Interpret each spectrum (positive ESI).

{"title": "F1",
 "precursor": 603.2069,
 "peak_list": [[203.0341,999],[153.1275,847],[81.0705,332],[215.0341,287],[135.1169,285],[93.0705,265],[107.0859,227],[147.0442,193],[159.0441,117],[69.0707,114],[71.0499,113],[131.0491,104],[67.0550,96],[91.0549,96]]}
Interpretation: Tentative composition C30H35O13+. Collision energy 27.5.
Annotated peaks: 67.0550 = C5H7+; 69.0707 = C5H9+; 71.0499 = C4H7O+; 81.0705 = C6H9+; 91.0549 = C7H7+; 93.0705 = C7H9+; 107.0859 = C8H11+; 131.0491 = C9H7O+; 135.1169 = C10H15+; 147.0442 = C9H7O2+; 153.1275 = C10H17O+; 159.0441 = C10H7O2+; 203.0341 = C11H7O4+; 215.0341 = C12H7O4+

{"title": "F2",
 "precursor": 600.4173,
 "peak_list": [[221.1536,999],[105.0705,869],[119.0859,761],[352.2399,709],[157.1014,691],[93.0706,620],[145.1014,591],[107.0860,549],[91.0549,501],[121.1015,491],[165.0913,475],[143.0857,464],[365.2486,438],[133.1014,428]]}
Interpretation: Candidate ion formulas, none certain: C36H59NO4P+, score 0.12. Small ions: 165.0913 C10H13O2+, 157.1014 C12H13+, 145.1014 C11H13+, 143.0857 C11H11+, 133.1014 C10H13+, 121.1015 C9H13+, 119.0859 C9H11+, 107.0860 C8H11+, 105.0705 C8H9+, 93.0706 C7H9+, 91.0549 C7H7+. Commonly read as 91.0549 (benzyl or tropylium), though other structures fit. Collision energy 27.5.

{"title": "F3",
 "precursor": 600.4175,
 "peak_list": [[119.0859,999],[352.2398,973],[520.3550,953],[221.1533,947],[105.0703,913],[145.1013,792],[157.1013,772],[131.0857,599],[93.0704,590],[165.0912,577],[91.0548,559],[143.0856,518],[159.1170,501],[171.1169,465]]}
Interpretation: Small ions: 171.1169 C13H15+, 159.1170 C12H15+, 157.1013 C12H13+, 145.1013 C11H13+, 143.0856 C11H11+, 131.0857 C10H11+, 119.0859 C9H11+, 105.0703 C8H9+, 93.0704 C7H9+, 91.0548 C7H7+. Commonly read as 91.0548 (benzyl or tropylium), though other structures fit. Collision energy 27.5.

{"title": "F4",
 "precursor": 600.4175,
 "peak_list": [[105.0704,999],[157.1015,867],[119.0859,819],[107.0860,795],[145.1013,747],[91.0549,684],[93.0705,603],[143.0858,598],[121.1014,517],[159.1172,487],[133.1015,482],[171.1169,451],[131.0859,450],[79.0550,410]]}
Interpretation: Candidate ion formulas, none certain: C36H59NO4P+, score 0.20. Small ions: 171.1169 C13H15+, 159.1172 C12H15+, 157.1015 C12H13+, 145.1013 C11H13+, 143.0858 C11H11+, 133.1015 C10H13+, 131.0859 C10H11+, 121.1014 C9H13+, 119.0859 C9H11+, 107.0860 C8H11+, 105.0704 C8H9+, 93.0705 C7H9+, 91.0549 C7H7+. Commonly read as 91.0549 (benzyl or tropylium), though other structures fit. Collision energy 27.5.

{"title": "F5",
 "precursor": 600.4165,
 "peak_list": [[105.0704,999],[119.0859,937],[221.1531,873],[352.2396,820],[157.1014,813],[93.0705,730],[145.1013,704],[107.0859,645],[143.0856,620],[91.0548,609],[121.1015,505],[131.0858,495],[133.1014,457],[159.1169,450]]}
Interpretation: Small ions: 159.1169 C12H15+, 157.1014 C12H13+, 145.1013 C11H13+, 143.0856 C11H11+, 133.1014 C10H13+, 131.0858 C10H11+, 121.1015 C9H13+, 119.0859 C9H11+, 107.0859 C8H11+, 105.0704 C8H9+, 93.0705 C7H9+, 91.0548 C7H7+. Commonly read as 91.0548 (benzyl or tropylium), though other structures fit. Collision energy 27.5.

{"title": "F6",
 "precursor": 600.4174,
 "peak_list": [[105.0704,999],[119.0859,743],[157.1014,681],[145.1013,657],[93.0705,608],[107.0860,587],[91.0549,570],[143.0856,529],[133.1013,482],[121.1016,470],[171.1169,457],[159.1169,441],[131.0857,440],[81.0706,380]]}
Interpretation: Candidate ion formulas, none certain: C36H59NO4P+, score 0.14. Small ions: 171.1169 C13H15+, 159.1169 C12H15+, 157.1014 C12H13+, 145.1013 C11H13+, 143.0856 C11H11+, 133.1013 C10H13+, 131.0857 C10H11+, 121.1016 C9H13+, 119.0859 C9H11+, 107.0860 C8H11+, 105.0704 C8H9+, 93.0705 C7H9+, 91.0549 C7H7+, 81.0706 C6H9+. Commonly read as 91.0549 (benzyl or tropylium), though other structures fit. Collision energy 27.5.

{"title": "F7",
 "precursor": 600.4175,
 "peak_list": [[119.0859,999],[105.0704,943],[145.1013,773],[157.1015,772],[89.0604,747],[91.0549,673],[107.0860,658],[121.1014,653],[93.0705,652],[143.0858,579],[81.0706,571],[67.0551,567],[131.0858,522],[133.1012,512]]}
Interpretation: Small ions: 157.1015 C12H13+, 145.1013 C11H13+, 143.0858 C11H11+, 133.1012 C10H13+, 131.0858 C10H11+, 121.1014 C9H13+, 119.0859 C9H11+, 107.0860 C8H11+, 105.0704 C8H9+, 93.0705 C7H9+, 91.0549 C7H7+. Commonly read as 91.0549 (benzyl or tropylium), though other structures fit. Collision energy 27.5.

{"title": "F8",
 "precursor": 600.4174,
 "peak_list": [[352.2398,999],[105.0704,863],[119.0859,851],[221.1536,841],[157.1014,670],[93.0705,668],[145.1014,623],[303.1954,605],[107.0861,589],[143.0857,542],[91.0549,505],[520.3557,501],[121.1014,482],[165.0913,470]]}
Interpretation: Candidate ion formulas, none certain: C36H59NO4P+, score 0.12. Small ions: 157.1014 C12H13+, 145.1014 C11H13+, 143.0857 C11H11+, 121.1014 C9H13+, 119.0859 C9H11+, 107.0861 C8H11+, 105.0704 C8H9+, 93.0705 C7H9+, 91.0549 C7H7+. Commonly read as 91.0549 (benzyl or tropylium), though other structures fit. Collision energy 27.5.

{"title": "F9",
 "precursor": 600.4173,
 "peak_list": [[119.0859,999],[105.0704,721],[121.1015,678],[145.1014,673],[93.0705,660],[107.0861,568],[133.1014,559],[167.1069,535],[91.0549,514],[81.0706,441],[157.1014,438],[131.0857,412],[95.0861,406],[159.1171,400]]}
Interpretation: Small ions: 159.1171 C12H15+, 157.1014 C12H13+, 145.1014 C11H13+, 133.1014 C10H13+, 131.0857 C10H11+, 121.1015 C9H13+, 119.0859 C9H11+, 107.0861 C8H11+, 105.0704 C8H9+, 95.0861 C7H11+, 93.0705 C7H9+, 91.0549 C7H7+. Commonly read as 91.0549 (benzyl or tropylium), though other structures fit. Collision energy 27.5.

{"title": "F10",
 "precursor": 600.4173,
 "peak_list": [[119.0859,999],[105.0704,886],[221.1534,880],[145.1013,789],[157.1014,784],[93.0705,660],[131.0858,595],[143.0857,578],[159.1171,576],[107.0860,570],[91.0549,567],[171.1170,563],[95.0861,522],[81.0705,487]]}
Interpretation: Candidate ion formulas, none certain: C36H59NO4P+, score 0.12. Small ions: 171.1170 C13H15+, 159.1171 C12H15+, 157.1014 C12H13+, 145.1013 C11H13+, 143.0857 C11H11+, 131.0858 C10H11+, 119.0859 C9H11+, 107.0860 C8H11+, 105.0704 C8H9+, 95.0861 C7H11+, 93.0705 C7H9+, 91.0549 C7H7+, 81.0705 C6H9+. Commonly read as 91.0549 (benzyl or tropylium), though other structures fit. Collision energy 27.5.

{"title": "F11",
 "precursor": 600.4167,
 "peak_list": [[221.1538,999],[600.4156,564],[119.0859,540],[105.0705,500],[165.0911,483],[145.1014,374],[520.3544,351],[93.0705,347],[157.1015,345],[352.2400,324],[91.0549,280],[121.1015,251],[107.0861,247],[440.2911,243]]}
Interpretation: Small ions: 157.1015 C12H13+, 145.1014 C11H13+, 121.1015 C9H13+, 119.0859 C9H11+, 107.0861 C8H11+, 105.0705 C8H9+, 93.0705 C7H9+. Collision energy 27.5.

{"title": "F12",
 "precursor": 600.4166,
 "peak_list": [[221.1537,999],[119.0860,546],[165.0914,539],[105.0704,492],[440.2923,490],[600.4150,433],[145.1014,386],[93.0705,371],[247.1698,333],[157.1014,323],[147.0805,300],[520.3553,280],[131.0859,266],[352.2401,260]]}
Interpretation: Small ions: 165.0914 C10H13O2+, 157.1014 C12H13+, 145.1014 C11H13+, 131.0859 C10H11+, 119.0860 C9H11+, 105.0704 C8H9+, 93.0705 C7H9+. Collision energy 27.5.

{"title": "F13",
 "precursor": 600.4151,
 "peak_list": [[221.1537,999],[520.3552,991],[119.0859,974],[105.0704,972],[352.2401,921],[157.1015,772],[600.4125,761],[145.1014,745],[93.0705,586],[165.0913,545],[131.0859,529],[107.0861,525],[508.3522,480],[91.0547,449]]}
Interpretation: Small ions: 157.1015 C12H13+, 145.1014 C11H13+, 131.0859 C10H11+, 119.0859 C9H11+, 107.0861 C8H11+, 105.0704 C8H9+, 93.0705 C7H9+, 91.0547 C7H7+. Commonly read as 91.0547 (benzyl or tropylium), though other structures fit. Collision energy 27.5.

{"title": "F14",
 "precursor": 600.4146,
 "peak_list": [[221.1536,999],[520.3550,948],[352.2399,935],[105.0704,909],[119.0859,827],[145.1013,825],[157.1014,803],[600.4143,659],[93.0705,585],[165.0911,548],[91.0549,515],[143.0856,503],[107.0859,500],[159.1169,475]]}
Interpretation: Small ions: 159.1169 C12H15+, 157.1014 C12H13+, 145.1013 C11H13+, 143.0856 C11H11+, 119.0859 C9H11+, 107.0859 C8H11+, 105.0704 C8H9+, 93.0705 C7H9+, 91.0549 C7H7+. Commonly read as 91.0549 (benzyl or tropylium), though other structures fit. Collision energy 27.5.

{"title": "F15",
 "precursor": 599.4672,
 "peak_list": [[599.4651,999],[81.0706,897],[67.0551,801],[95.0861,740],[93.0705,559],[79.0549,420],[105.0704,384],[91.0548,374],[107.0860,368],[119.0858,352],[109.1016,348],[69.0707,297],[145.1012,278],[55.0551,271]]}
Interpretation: Tentative composition C38H63O5+. Collision energy 27.5.
Annotated peaks: 55.0551 = C4H7+; 67.0551 = C5H7+; 69.0707 = C5H9+; 79.0549 = C6H7+; 81.0706 = C6H9+; 91.0548 = C7H7+; 93.0705 = C7H9+; 95.0861 = C7H11+; 105.0704 = C8H9+; 107.0860 = C8H11+; 109.1016 = C8H13+; 119.0858 = C9H11+; 145.1012 = C11H13+; 599.4651 = precursor

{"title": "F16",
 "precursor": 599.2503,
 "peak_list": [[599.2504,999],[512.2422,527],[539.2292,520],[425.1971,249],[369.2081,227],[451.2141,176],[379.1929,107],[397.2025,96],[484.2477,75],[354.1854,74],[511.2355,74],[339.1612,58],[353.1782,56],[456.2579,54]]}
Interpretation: Candidate ion formulas, none certain: C33H35N4O7+, score 0.59. If right, neutral C33H34N4O7, [M+H]+. If C33H35N4O7+: main product ions: 539.2292 C31H31N4O5+, 511.2355 C30H31N4O4+, 451.2141 C28H27N4O2+, 379.1929 C25H23N4+, 369.2081 C24H25N4+, 354.1854 C25H24NO+, 339.1612 C22H19N4+. Neutral losses: C2H4O2 to 539.2292. Collision energy 27.5.

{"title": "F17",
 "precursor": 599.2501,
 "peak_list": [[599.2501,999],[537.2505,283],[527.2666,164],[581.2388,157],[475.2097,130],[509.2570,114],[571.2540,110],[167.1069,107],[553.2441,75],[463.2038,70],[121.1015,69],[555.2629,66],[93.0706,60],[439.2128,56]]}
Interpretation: Tentative composition C33H35N4O7+. The call may need more than this one scan. Collision energy 27.5.
Annotated peaks: 93.0706 = C7H9+; 121.1015 = C9H13+; 167.1069 = C10H15O2+; 463.2038 = C30H27N2O3+; 475.2097 = C27H29N3O5+•; 509.2570 = C31H33N4O3+; 527.2666 = C31H35N4O4+; 537.2505 = C32H33N4O4+; 553.2441 = C32H33N4O5+; 555.2629 = C32H35N4O5+; 581.2388 = C33H33N4O6+; 599.2501 = precursor

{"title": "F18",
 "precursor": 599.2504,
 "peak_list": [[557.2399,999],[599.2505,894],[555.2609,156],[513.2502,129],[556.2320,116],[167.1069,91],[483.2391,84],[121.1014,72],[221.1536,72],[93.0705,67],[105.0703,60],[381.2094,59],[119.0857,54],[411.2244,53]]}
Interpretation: Tentative composition C33H35N4O7+. Collision energy 27.5.
Annotated peaks: 93.0705 = C7H9+; 105.0703 = C8H9+; 119.0857 = C9H11+; 121.1014 = C9H13+; 167.1069 = C10H15O2+; 221.1536 = C14H21O2+; 513.2502 = C30H33N4O4+; 555.2609 = C32H35N4O5+; 556.2320 = C31H32N4O6+•; 557.2399 = C31H33N4O6+; 599.2505 = precursor

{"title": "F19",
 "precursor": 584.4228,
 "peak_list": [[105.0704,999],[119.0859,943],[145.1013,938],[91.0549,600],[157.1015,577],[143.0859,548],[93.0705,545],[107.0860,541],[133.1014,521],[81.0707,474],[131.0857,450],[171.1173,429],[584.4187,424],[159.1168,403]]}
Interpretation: Small ions: 171.1173 C13H15+, 159.1168 C12H15+, 157.1015 C12H13+, 145.1013 C11H13+, 143.0859 C11H11+, 133.1014 C10H13+, 131.0857 C10H11+, 119.0859 C9H11+, 107.0860 C8H11+, 105.0704 C8H9+, 93.0705 C7H9+, 91.0549 C7H7+. Commonly read as 91.0549 (benzyl or tropylium), though other structures fit. Collision energy 27.5.

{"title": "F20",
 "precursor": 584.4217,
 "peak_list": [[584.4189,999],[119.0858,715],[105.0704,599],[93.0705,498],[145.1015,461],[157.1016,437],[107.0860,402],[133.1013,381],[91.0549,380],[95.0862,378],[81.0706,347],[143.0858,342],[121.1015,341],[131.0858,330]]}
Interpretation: Candidate ion formulas, none certain: C29H64NO6P2+, score 0.54; C38H54N3O2+, score 0.43. If right, neutral C29H63NO6P2, [M+H]+. If C29H64NO6P2+: main product ions: 157.1016 C12H13+, 145.1015 C11H13+, 143.0858 C11H11+, 133.1013 C10H13+, 131.0858 C10H11+, 121.1015 C9H13+, 119.0858 C9H11+, 107.0860 C8H11+, 105.0704 C8H9+, 95.0862 C7H11+, 93.0705 C7H9+, 91.0549 C7H7+, 81.0706 C6H9+. Collision energy 27.5.

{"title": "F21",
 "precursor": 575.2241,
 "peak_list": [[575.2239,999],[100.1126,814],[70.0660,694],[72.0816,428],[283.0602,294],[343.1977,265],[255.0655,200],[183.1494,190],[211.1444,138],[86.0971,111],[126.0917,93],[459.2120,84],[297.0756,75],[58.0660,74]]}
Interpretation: Small ions: 126.0917 C7H12NO+, 100.1126 C6H14N+. Collision energy 27.5.

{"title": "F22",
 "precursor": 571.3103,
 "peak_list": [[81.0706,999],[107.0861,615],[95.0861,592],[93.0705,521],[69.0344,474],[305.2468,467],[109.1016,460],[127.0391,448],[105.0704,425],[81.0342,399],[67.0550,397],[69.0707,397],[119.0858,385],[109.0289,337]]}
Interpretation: Small ions: 127.0391 C6H7O3+, 119.0858 C9H11+, 109.1016 C8H13+, 109.0289 C6H5O2+, 107.0861 C8H11+, 105.0704 C8H9+, 95.0861 C7H11+, 93.0705 C7H9+, 81.0706 C6H9+. Collision energy 27.5.

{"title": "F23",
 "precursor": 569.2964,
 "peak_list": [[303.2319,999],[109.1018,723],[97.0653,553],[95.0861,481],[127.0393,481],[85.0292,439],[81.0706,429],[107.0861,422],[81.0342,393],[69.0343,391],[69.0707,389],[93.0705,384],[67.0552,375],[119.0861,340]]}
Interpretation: Small ions: 127.0393 C6H7O3+, 119.0861 C9H11+, 109.1018 C8H13+, 107.0861 C8H11+, 97.0653 C6H9O+, 95.0861 C7H11+, 93.0705 C7H9+. Collision energy 27.5.

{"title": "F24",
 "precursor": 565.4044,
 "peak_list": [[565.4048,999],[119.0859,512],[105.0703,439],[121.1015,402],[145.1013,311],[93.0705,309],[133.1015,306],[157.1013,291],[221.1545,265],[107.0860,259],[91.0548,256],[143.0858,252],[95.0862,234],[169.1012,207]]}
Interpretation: [M+H]+ of C40H52O2; a weak lead is CC(C#CC1=C(C)CC(O)CC1(C)C)=CC=CC(C)=CC=CC=C(C)C=CC=C(C)C#CC1C(C)=CC(O)CC1(C)C or something close to it. Collision energy 27.5.
Annotated peaks: 91.0548 = C7H7+; 93.0705 = C7H9+; 95.0862 = C7H11+; 105.0703 = C8H9+; 107.0860 = C8H11+; 119.0859 = C9H11+; 121.1015 = C9H13+; 133.1015 = C10H13+; 143.0858 = C11H11+; 145.1013 = C11H13+; 157.1013 = C12H13+; 169.1012 = C13H13+; 221.1545 = C14H21O2+; 565.4048 = precursor
Chance of each structure: violaxanthin, CC(C=CC=C(C)C=CC12OC1(C)CC(O)CC2(C)C)=CC=CC=C(C)C=CC=C(C)C=CC12OC1(C)CC(O)CC2(C)C as [M+H-2H2O]+ (0.05); CC(C#CC1=C(C)CC(O)CC1(C)C)=CC=CC(C)=CC=CC=C(C)C=CC=C(C)C#CC1C(C)=CC(O)CC1(C)C as [M+H]+ (0.05); not listed (0.90)

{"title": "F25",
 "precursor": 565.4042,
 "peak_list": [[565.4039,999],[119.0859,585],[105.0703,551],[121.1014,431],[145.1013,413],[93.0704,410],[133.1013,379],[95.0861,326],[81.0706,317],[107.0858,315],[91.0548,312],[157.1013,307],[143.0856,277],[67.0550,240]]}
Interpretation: [M+H]+ of C40H52O2; a weak lead is CC(C#CC1=C(C)CC(O)CC1(C)C)=CC=CC(C)=CC=CC=C(C)C=CC=C(C)C#CC1C(C)=CC(O)CC1(C)C or something close to it. Class: Prenol lipids. Collision energy 27.5.
Annotated peaks: 67.0550 = C5H7+; 81.0706 = C6H9+; 91.0548 = C7H7+; 93.0704 = C7H9+; 95.0861 = C7H11+; 105.0703 = C8H9+; 107.0858 = C8H11+; 119.0859 = C9H11+; 121.1014 = C9H13+; 133.1013 = C10H13+; 143.0856 = C11H11+; 145.1013 = C11H13+; 157.1013 = C12H13+; 565.4039 = precursor
Chance of each structure: violaxanthin, CC(C=CC=C(C)C=CC12OC1(C)CC(O)CC2(C)C)=CC=CC=C(C)C=CC=C(C)C=CC12OC1(C)CC(O)CC2(C)C as [M+H-2H2O]+ (0.05); CC(C#CC1=C(C)CC(O)CC1(C)C)=CC=CC(C)=CC=CC=C(C)C=CC=C(C)C#CC1C(C)=CC(O)CC1(C)C as [M+H]+ (0.05); not listed (0.90)

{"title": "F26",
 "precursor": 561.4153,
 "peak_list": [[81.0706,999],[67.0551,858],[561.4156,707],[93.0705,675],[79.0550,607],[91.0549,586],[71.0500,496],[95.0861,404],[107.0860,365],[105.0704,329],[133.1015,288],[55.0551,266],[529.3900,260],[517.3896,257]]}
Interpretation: Tentative composition C34H57O6+. Collision energy 27.5.
Annotated peaks: 55.0551 = C4H7+; 67.0551 = C5H7+; 71.0500 = C4H7O+; 79.0550 = C6H7+; 81.0706 = C6H9+; 91.0549 = C7H7+; 93.0705 = C7H9+; 95.0861 = C7H11+; 105.0704 = C8H9+; 107.0860 = C8H11+; 133.1015 = C10H13+; 517.3896 = C32H53O5+; 529.3900 = C33H53O5+; 561.4156 = precursor

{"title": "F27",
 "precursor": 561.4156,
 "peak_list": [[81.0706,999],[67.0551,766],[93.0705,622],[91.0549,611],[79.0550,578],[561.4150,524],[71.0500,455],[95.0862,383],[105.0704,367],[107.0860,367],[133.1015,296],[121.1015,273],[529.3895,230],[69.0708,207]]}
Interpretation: Tentative composition C34H57O6+. Collision energy 27.5.
Annotated peaks: 67.0551 = C5H7+; 69.0708 = C5H9+; 71.0500 = C4H7O+; 79.0550 = C6H7+; 81.0706 = C6H9+; 91.0549 = C7H7+; 93.0705 = C7H9+; 95.0862 = C7H11+; 105.0704 = C8H9+; 107.0860 = C8H11+; 121.1015 = C9H13+; 133.1015 = C10H13+; 529.3895 = C33H53O5+; 561.4150 = precursor

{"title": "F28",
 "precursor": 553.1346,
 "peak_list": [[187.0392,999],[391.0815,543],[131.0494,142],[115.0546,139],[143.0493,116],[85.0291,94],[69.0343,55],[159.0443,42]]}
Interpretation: Likely formula C28H24O12 ([M+H]+, ion C28H25O12+). Collision energy 27.5.
Annotated peaks: 69.0343 = C4H5O+; 85.0291 = C4H5O2+; 115.0546 = C9H7+; 131.0494 = C9H7O+; 143.0493 = C10H7O+; 159.0443 = C10H7O2+; 187.0392 = C11H7O3+; 391.0815 = C22H15O7+

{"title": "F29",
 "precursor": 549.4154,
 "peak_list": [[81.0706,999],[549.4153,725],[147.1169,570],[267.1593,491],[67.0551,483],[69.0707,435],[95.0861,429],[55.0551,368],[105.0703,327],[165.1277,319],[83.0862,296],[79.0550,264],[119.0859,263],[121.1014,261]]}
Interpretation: Tentative composition C31H58NaO6+. Collision energy 27.5.
Annotated peaks: 55.0551 = C4H7+; 67.0551 = C5H7+; 69.0707 = C5H9+; 79.0550 = C6H7+; 81.0706 = C6H9+; 83.0862 = C6H11+; 95.0861 = C7H11+; 105.0703 = C8H9+; 119.0859 = C9H11+; 121.1014 = C9H13+; 147.1169 = C11H15+; 165.1277 = C11H17O+; 267.1593 = C15H23O4+; 549.4153 = precursor

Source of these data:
Study organism: Ficus carica
Instrument: Q Exactive
Data set: Reference metabolome of Ficus carica, several tissues, redundant spectra removed
